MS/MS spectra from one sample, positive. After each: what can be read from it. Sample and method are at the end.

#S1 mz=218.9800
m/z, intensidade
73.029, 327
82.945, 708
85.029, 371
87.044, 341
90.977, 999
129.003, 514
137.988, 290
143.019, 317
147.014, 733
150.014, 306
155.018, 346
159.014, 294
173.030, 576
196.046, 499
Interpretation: Likely inorganic or metal-containing ion. A better scan would help confirm this. (p = 0.78). Elutes at 0.2 min.

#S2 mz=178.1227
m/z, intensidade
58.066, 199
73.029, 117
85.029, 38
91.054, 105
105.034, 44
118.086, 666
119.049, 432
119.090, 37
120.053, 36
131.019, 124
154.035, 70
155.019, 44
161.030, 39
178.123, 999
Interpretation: The ion is C11H16NO+. Elutes at 0.3 min.

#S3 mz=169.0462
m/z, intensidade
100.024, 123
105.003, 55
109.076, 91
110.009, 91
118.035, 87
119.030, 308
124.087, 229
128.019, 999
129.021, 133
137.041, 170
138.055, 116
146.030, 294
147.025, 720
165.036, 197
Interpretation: Likely magnesium adduct ion: MgC5H9N2O3+. A better scan would help confirm this. (p = 0.91). Elutes at 0.3 min.

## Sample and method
Species: Homo sapiens
Instrument: Q Exactive
Study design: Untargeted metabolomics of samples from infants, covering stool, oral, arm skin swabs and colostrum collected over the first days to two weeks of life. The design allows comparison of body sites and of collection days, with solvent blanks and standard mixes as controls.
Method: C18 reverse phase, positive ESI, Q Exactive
Extract: ethanol-water (9:1)
Material: feces
Time: day 1
Keywords: SEED, untargeted metabolomics, fecal
